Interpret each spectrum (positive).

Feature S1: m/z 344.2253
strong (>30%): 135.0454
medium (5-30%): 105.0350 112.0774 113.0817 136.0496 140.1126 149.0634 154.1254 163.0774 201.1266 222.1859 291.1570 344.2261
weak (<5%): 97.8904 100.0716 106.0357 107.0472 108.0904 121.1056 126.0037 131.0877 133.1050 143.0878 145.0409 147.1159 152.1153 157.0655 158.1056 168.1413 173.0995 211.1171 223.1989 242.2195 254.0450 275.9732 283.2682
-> Likely formula C21H29NO3 ([M+H]+, ion C21H30NO3+). Likely class: Benzodioxoles. Confidence 0.78. Retention time: 9.9 min.
Peak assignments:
- 105.0350 C7H5O+
- 112.0774 C6H10NO+
- 131.0877 C10H11+
- 135.0454 C8H7O2+
- 143.0878 C11H11+
- 157.0655 C11H9O+
- 163.0774 C10H11O2+
- 201.1266 C14H17O+
- 222.1859 C14H24NO+
- 344.2261 C21H30NO3+ (precursor)

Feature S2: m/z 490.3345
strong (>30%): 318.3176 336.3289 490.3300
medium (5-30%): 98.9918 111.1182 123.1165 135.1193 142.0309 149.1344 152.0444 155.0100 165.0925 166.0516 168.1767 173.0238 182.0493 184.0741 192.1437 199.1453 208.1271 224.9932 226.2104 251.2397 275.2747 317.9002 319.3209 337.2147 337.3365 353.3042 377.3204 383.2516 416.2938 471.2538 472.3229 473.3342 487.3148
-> Neutral losses: H2O to 472.3229. Fragments with one fitting formula: 168.1767 C11H22N+, 149.1344 C11H17+, 135.1193 C10H15+, 111.1182 C8H15+. Retention time: 9.9 min.

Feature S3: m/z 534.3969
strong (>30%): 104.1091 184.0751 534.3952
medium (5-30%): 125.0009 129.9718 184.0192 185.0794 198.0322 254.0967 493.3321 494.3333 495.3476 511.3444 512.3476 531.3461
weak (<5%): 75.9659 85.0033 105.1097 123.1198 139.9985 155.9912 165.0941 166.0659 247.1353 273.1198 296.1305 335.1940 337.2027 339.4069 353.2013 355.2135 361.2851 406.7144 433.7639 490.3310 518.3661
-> Tentatively the lipid LPC O-20:2 (C28H56NO6P, [M+H]+). Confidence 0.66. Retention time: 9.9 min.
Peak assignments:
- 104.1091 C5H14NO+
- 125.0009 C2H6O4P+
- 166.0659 C12H8N+
- 198.0322 C8H9NO3P+
- 361.2851 C20H42O3P+
- 518.3661 C27H53NO6P+
- 534.3952 C28H57NO6P+ (precursor)

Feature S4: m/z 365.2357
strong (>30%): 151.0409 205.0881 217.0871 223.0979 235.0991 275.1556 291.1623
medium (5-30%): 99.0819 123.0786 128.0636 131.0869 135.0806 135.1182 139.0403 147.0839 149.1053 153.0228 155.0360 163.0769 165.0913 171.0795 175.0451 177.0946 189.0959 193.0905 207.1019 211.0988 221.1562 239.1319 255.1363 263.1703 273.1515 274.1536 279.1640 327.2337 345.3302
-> Tentative composition C21H33O5+. A better scan would help confirm this. Confidence 0.88. Retention time: 9.9 min.
Possible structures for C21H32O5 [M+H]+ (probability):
- 12% CCC(C)C(=O)c1c(O)cc(O)c(CCC(C)(O)CCC=C(C)C)c1O
- 88% other
Peak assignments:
- 99.0819 C6H11O+
- 131.0869 C10H11+
- 135.0806 C9H11O+
- 135.1182 C10H15+
- 139.0403 C7H7O3+
- 151.0409 C8H7O3+
- 155.0360 C7H7O4+
- 163.0769 C10H11O2+
- 165.0913 C10H13O2+
- 171.0795 C12H11O+
- 205.0881 C12H13O3+
- 207.1019 C12H15O3+
- 211.0988 C11H15O4+
- 221.1562 C14H21O2+
- 223.0979 C12H15O4+
- 235.0991 C13H15O4+
- 291.1623 C17H23O4+

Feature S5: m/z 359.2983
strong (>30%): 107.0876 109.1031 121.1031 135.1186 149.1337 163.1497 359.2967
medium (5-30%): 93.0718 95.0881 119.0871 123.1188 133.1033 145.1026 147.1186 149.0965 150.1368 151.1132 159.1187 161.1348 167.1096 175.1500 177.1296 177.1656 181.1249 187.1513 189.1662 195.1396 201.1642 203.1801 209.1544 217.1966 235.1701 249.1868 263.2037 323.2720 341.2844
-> [M+H-H2O]+ of C24H40O3; best candidate, uncertain: Lithocholic acid, CC(CCC(=O)O)C1CCC2C3CCC4CC(O)CCC4(C)C3CCC12C. Likely class: Steroids and steroid derivatives. Confidence 0.59. Retention time: 10.0 min.
Possible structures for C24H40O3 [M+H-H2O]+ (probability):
- 59% Lithocholic acid, CC(CCC(=O)O)C1CCC2C3CCC4CC(O)CCC4(C)C3CCC12C
- 4% CC(CCC(=O)O)C1CCC2C3CCC4CCCC(O)C4(C)C3CCC12C
- 3% 7alpha-Hydroxy-5beta-cholan-24-oic Acid, CC(CCC(=O)O)C1CCC2C3C(O)CC4CCCCC4(C)C3CCC12C
- 34% other
Peak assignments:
- 93.0718 C7H9+
- 107.0876 C8H11+
- 109.1031 C8H13+
- 119.0871 C9H11+
- 121.1031 C9H13+
- 123.1188 C9H15+
- 133.1033 C10H13+
- 135.1186 C10H15+
- 145.1026 C11H13+
- 147.1186 C11H15+
- 149.0965 C10H13O+
- 149.1337 C11H17+
- 151.1132 C10H15O+
- 159.1187 C12H15+
- 161.1348 C12H17+
- 163.1497 C12H19+
- 175.1500 C13H19+
- 177.1296 C12H17O+
- 177.1656 C13H21+
- 181.1249 C11H17O2+
- 189.1662 C14H21+
- 195.1396 C12H19O2+
- 201.1642 C15H21+
- 203.1801 C15H23+
- 209.1544 C13H21O2+
- 217.1966 C16H25+
- 235.1701 C15H23O2+
- 249.1868 C16H25O2+
- 263.2037 C17H27O2+
- 323.2720 C24H35+
- 341.2844 C24H37O+
- 359.2967 C24H39O2+ (precursor)

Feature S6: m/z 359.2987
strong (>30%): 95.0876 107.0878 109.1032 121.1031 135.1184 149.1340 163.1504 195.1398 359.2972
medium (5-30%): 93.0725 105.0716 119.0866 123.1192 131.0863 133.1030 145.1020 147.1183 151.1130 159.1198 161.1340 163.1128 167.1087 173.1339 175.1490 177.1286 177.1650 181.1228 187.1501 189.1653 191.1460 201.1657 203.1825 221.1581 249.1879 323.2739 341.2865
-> [M+H-H2O]+ of C24H40O3; best candidate, uncertain: Lithocholic acid, CC(CCC(=O)O)C1CCC2C3CCC4CC(O)CCC4(C)C3CCC12C. Likely class: Steroids and steroid derivatives. Confidence 0.59. Retention time: 10.0 min.
Possible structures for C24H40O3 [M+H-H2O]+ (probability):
- 59% Lithocholic acid, CC(CCC(=O)O)C1CCC2C3CCC4CC(O)CCC4(C)C3CCC12C
- 4% CC(CCC(=O)O)C1CCC2C3CCC4CCCC(O)C4(C)C3CCC12C
- 3% 7alpha-Hydroxy-5beta-cholan-24-oic Acid, CC(CCC(=O)O)C1CCC2C3C(O)CC4CCCCC4(C)C3CCC12C
- 34% other
Peak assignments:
- 95.0876 C7H11+
- 105.0716 C8H9+
- 107.0878 C8H11+
- 109.1032 C8H13+
- 119.0866 C9H11+
- 121.1031 C9H13+
- 123.1192 C9H15+
- 131.0863 C10H11+
- 133.1030 C10H13+
- 135.1184 C10H15+
- 145.1020 C11H13+
- 147.1183 C11H15+
- 149.1340 C11H17+
- 151.1130 C10H15O+
- 161.1340 C12H17+
- 163.1128 C11H15O+
- 163.1504 C12H19+
- 167.1087 C10H15O2+
- 173.1339 C13H17+
- 175.1490 C13H19+
- 177.1286 C12H17O+
- 177.1650 C13H21+
- 181.1228 C11H17O2+
- 187.1501 C14H19+
- 189.1653 C14H21+
- 191.1460 C13H19O+
- 195.1398 C12H19O2+
- 201.1657 C15H21+
- 203.1825 C15H23+
- 249.1879 C16H25O2+
- 323.2739 C24H35+
- 341.2865 C24H37O+
- 359.2972 C24H39O2+ (precursor)

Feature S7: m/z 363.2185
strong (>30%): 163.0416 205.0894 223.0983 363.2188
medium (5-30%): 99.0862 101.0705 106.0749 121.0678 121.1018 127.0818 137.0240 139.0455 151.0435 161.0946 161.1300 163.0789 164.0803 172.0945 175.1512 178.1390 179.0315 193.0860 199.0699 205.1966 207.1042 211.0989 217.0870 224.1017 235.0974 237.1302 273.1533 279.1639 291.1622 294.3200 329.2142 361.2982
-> Fragments with one fitting formula: 101.0705 C4H9N2O+. Retention time: 10.1 min.

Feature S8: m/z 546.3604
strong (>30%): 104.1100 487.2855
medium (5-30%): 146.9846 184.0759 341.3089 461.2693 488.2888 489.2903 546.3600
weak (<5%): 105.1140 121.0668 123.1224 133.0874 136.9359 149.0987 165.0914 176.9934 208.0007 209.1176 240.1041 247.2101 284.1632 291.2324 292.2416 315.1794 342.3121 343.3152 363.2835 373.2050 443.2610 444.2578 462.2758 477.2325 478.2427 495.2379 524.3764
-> Tentatively the lipid LPC 18:0 (C26H54NO7P, [M+Na]+). Confidence 0.57. Retention time: 10.2 min.
Peak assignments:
- 146.9846 C4H4O4P+
- 341.3089 C21H41O3+
- 461.2693 C21H43NaO7P+
- 487.2855 C23H45NaO7P+
- 546.3600 C26H54NNaO7P+ (precursor)

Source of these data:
Species: Homo sapiens
Mass spectrometer: maXis
Study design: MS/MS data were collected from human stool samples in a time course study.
Method: maXis instrument, MS/MS
Material: stool
Dataset: Human Stool Study from Human Stool
